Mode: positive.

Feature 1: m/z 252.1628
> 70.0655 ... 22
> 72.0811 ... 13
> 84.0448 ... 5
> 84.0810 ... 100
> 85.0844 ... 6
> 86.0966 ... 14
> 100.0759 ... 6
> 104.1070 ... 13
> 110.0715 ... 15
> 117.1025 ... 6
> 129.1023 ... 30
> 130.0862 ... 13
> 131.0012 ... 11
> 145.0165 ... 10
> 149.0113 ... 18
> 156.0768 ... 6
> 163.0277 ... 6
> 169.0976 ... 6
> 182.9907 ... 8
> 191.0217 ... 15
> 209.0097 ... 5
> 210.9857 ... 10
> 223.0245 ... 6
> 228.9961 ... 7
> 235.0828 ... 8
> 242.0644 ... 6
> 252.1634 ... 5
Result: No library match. No confident formula. Small ions: 104.1070 C5H14NO+, 86.0966 C5H12N+, 72.0811 C4H10N+. Retention time: 0.2 min.

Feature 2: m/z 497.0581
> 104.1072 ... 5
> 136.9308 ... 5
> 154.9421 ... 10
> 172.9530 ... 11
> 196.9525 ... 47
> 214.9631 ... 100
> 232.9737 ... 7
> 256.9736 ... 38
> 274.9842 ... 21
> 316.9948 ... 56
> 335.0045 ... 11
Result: Likely inorganic or metal-containing ion. Retention time: 0.3 min.

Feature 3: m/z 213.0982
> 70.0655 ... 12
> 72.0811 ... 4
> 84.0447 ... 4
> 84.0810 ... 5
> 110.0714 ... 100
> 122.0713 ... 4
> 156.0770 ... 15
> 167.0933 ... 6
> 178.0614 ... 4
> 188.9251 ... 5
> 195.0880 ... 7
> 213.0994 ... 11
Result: Likely Gly-his, NCC(=O)NC(Cc1cnc[nH]1)C(=O)O or a close isomer (C8H12N4O3, [M+H]+). Class: Carboxylic acids and derivatives. Retention time: 0.3 min.
Structure candidates for C8H12N4O3 [M+H]+, most likely first: Gly-his, NCC(=O)NC(Cc1cnc[nH]1)C(=O)O 74% | not listed 26%
Annotated peaks: 70.0655: C4H8N+ | 72.0811: C4H10N+ | 84.0447: C4H6NO+ | 84.0810: C5H10N+ | 110.0714: C5H8N3+ | 122.0713: C6H8N3+ | 156.0770: C6H10N3O2+ | 167.0933: C7H11N4O+ | 178.0614: C8H8N3O2+ | 195.0880: C8H11N4O2+ | 213.0994: precursor

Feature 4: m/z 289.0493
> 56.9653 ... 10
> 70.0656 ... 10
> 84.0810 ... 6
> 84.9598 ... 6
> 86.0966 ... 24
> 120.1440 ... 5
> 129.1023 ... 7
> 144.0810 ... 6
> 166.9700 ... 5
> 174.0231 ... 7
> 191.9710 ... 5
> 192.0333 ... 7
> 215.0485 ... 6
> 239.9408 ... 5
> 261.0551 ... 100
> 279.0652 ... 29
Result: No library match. Candidate ion formulas, none certain: C10H13N2O6S+ (58% of fragment height). Precursor loses CO to 261.0551. Small ions: 144.0810 C10H10N+, 86.0966 C5H12N+, 84.0810 C5H10N+, 70.0656 C4H8N+. Retention time: 0.8 min.

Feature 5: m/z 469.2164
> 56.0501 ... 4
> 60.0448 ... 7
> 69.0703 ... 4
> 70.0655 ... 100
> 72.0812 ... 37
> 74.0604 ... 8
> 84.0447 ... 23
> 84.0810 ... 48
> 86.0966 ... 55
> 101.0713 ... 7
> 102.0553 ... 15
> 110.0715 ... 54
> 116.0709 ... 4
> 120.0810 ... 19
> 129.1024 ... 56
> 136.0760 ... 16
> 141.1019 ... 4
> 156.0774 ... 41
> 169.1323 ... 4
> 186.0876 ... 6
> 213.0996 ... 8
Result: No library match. No confident formula. Small ions: 136.0760 C8H10NO+, 129.1024 C6H13N2O+, 120.0810 C8H10N+, 110.0715 C5H8N3+, 102.0553 C4H8NO2+, 101.0713 C4H9N2O+, 86.0966 C5H12N+, 84.0810 C5H10N+, 84.0447 C4H6NO+, 74.0604 C3H8NO+, 72.0812 C4H10N+, 70.0655 C4H8N+, 60.0448 C2H6NO+. Retention time: 2.3 min.

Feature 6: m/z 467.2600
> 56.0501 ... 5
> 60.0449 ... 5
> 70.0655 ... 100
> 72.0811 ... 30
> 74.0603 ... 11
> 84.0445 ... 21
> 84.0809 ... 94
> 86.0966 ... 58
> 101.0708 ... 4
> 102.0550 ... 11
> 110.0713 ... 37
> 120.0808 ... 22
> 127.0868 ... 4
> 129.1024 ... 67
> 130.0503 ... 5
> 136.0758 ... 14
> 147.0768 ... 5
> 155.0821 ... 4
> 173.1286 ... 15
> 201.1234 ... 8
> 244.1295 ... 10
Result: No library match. Candidate ion formulas, none certain: C21H35N6O6+ (100% of fragment height); C20H39N2O10+ (90% of fragment height). If right, neutral C21H34N6O6, [M+H]+. Under C21H35N6O6+: fragments: 244.1295 C10H18N3O4+, 201.1234 C9H17N2O3+, 173.1286 C8H17N2O2+, 155.0821 C7H11N2O2+, 147.0768 C5H11N2O3+, 136.0758 C8H10NO+, 130.0503 C5H8NO3+, 129.1024 C6H13N2O+, 127.0868 C6H11N2O+, 120.0808 C8H10N+, 110.0713 C5H8N3+, 102.0550 C4H8NO2+, 101.0708 C4H9N2O+, 86.0966 C5H12N+, 84.0809 C5H10N+, 84.0445 C4H6NO+, 74.0603 C3H8NO+, 72.0811 C4H10N+, 70.0655 C4H8N+, 60.0449 C2H6NO+, 56.0501 C3H6N+. Retention time: 2.5 min.

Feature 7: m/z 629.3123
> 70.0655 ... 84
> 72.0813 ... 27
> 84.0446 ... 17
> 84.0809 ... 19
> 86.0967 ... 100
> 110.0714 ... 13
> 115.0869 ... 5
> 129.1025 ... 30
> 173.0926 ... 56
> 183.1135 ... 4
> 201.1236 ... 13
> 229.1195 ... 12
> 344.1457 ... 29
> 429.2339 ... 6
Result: C27H45N6O11+; most likely C27H44N6O11 as [M+H]+. No structure assigned. Class: Polypeptides. Retention time: 2.6 min.
Annotated peaks: 70.0655: C4H8N+ | 72.0813: C4H10N+ | 84.0446: C4H6NO+ | 84.0809: C5H10N+ | 86.0967: C5H12N+ | 110.0714: C5H8N3+ | 115.0869: C5H11N2O+ | 129.1025: C6H13N2O+ | 173.0926: C7H13N2O3+ | 183.1135: C9H15N2O2+ | 201.1236: C9H17N2O3+ | 344.1457: C14H22N3O7+

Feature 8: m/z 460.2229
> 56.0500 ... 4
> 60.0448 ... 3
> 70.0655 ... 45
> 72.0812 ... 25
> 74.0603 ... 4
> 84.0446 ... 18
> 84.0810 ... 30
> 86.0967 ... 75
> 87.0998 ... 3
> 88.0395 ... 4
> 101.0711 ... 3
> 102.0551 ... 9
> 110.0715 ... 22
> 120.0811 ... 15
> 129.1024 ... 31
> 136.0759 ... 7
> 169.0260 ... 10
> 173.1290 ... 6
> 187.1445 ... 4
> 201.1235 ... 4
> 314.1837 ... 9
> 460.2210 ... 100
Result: C25H31N3NaO4+; most likely C25H31N3O4 as [M+Na]+. No structure assigned. Retention time: 2.8 min.
Structure candidates for C25H31N3O4 [M+Na]+, most likely first: Dicoumaroyl Spermidine, O=C(C=Cc1ccc(O)cc1)NCCCCNCCCNC(=O)C=Cc1ccc(O)cc1 14% | O=C1CC(c2ccc(O)cc2)NCCCN(C(=O)C=Cc2ccc(O)cc2)CCCCN1 13% | Lunarine, O=C1CCC23C=CC(=O)NCCCCNCCCNC(=O)C=Cc4ccc(c2c4)OC3C1 8% | not listed 65%
Annotated peaks: 56.0500: C3H6N+ | 60.0448: C2H6NO+ | 70.0655: C4H8N+ | 72.0812: C4H10N+ | 74.0603: C3H8NO+ | 84.0446: C4H6NO+ | 84.0810: C5H10N+ | 86.0967: C5H12N+ | 88.0395: C3H6NO2+ | 101.0711: C4H9N2O+ | 102.0551: C4H8NO2+ | 110.0715: C5H8N3+ | 120.0811: C8H10N+ | 129.1024: C6H13N2O+ | 136.0759: C8H10NO+ | 169.0260: C9H6NaO2+ | 173.1290: C8H17N2O2+ | 187.1445: C9H19N2O2+ | 201.1235: C9H17N2O3+ | 314.1837: C16H25N3NaO2+ | 460.2210: precursor

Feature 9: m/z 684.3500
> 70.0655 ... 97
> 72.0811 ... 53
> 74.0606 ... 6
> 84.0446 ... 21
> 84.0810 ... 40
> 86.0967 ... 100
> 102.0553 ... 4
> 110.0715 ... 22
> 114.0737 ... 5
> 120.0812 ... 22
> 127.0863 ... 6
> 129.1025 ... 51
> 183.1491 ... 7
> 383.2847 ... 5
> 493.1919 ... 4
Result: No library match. No confident formula. Small ions: 129.1025 C6H13N2O+, 120.0812 C8H10N+, 110.0715 C5H8N3+, 86.0967 C5H12N+, 84.0810 C5H10N+, 84.0446 C4H6NO+, 74.0606 C3H8NO+, 72.0811 C4H10N+, 70.0655 C4H8N+. Retention time: 3.6 min.

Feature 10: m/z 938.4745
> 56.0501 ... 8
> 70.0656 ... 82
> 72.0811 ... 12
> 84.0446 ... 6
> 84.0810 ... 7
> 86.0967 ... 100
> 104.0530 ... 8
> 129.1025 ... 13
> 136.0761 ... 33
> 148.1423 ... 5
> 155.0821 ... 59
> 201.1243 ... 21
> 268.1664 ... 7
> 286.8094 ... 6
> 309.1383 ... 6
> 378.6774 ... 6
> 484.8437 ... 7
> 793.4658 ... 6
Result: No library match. No confident formula. Small ions: 155.0821 C7H11N2O2+, 136.0761 C8H10NO+, 129.1025 C6H13N2O+, 86.0967 C5H12N+, 84.0810 C5H10N+, 84.0446 C4H6NO+, 72.0811 C4H10N+, 70.0656 C4H8N+, 56.0501 C3H6N+. Retention time: 3.6 min.

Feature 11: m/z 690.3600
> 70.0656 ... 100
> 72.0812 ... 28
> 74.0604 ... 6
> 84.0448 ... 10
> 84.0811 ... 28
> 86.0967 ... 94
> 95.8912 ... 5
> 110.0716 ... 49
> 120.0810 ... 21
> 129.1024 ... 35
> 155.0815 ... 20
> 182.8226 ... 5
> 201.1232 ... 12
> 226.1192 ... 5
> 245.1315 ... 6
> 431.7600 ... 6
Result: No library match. Candidate ion formulas, none certain: C35H52N3O11+ (87% of fragment height). Small ions: 155.0815 C7H11N2O2+, 129.1024 C6H13N2O+, 120.0810 C8H10N+, 110.0716 C5H8N3+, 86.0967 C5H12N+, 84.0811 C5H10N+, 84.0448 C4H6NO+, 74.0604 C3H8NO+, 72.0812 C4H10N+, 70.0656 C4H8N+. Retention time: 3.8 min.

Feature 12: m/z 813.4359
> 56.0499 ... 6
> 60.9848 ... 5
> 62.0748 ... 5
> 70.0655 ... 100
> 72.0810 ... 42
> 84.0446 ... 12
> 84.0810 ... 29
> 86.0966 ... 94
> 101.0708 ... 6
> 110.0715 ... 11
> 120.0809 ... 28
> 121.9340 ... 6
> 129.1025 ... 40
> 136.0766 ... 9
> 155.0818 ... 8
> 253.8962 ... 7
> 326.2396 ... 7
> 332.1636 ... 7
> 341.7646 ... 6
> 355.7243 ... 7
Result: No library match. No confident formula. Small ions: 155.0818 C7H11N2O2+, 136.0766 C8H10NO+, 129.1025 C6H13N2O+, 120.0809 C8H10N+, 110.0715 C5H8N3+, 101.0708 C4H9N2O+, 86.0966 C5H12N+, 84.0810 C5H10N+, 84.0446 C4H6NO+, 72.0810 C4H10N+, 70.0655 C4H8N+, 56.0499 C3H6N+. Retention time: 4.0 min.

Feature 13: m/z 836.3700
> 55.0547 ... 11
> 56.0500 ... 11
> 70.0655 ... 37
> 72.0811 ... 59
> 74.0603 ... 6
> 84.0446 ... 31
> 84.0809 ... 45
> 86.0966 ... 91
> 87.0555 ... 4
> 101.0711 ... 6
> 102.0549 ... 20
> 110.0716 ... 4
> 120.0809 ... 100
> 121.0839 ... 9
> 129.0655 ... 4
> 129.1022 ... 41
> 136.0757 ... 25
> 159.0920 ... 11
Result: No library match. No confident formula. Small ions: 159.0920 C10H11N2+, 129.1022 C6H13N2O+, 120.0809 C8H10N+, 102.0549 C4H8NO2+, 101.0711 C4H9N2O+, 86.0966 C5H12N+, 84.0809 C5H10N+, 84.0446 C4H6NO+, 74.0603 C3H8NO+, 72.0811 C4H10N+, 70.0655 C4H8N+, 56.0500 C3H6N+, 55.0547 C4H7+. Retention time: 4.5 min.

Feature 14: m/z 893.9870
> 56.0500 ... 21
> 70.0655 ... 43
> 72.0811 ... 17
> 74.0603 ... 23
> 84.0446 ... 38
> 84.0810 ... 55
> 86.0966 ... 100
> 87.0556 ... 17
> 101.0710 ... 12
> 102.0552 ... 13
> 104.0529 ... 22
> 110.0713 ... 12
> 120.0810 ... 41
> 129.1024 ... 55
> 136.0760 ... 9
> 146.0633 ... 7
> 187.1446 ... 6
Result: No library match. No confident formula. Small ions: 136.0760 C8H10NO+, 129.1024 C6H13N2O+, 120.0810 C8H10N+, 110.0713 C5H8N3+, 102.0552 C4H8NO2+, 101.0710 C4H9N2O+, 87.0556 C3H7N2O+, 86.0966 C5H12N+, 84.0810 C5H10N+, 84.0446 C4H6NO+, 74.0603 C3H8NO+, 72.0811 C4H10N+, 70.0655 C4H8N+, 56.0500 C3H6N+. Retention time: 4.5 min.

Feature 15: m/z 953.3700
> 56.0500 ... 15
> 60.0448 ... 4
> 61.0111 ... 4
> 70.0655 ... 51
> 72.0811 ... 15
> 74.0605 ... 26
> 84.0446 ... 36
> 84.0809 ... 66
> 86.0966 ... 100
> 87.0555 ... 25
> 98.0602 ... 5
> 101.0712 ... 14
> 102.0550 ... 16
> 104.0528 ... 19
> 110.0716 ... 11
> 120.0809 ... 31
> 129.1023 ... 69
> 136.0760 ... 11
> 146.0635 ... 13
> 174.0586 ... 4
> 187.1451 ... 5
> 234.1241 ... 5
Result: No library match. No confident formula. Small ions: 136.0760 C8H10NO+, 129.1023 C6H13N2O+, 120.0809 C8H10N+, 110.0716 C5H8N3+, 102.0550 C4H8NO2+, 101.0712 C4H9N2O+, 98.0602 C5H8NO+, 87.0555 C3H7N2O+, 86.0966 C5H12N+, 84.0809 C5H10N+, 84.0446 C4H6NO+, 74.0605 C3H8NO+, 72.0811 C4H10N+, 70.0655 C4H8N+, 56.0500 C3H6N+. Retention time: 4.5 min.

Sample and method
Organism: Mus musculus
Mass spectrometer: Q Exactive
Extract: methanol-water (1:1)
Material: duodenum
Method: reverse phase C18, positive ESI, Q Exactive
Title: ABX 3D Mouse Plates 1-16
Keywords: 3DMouse
MassIVE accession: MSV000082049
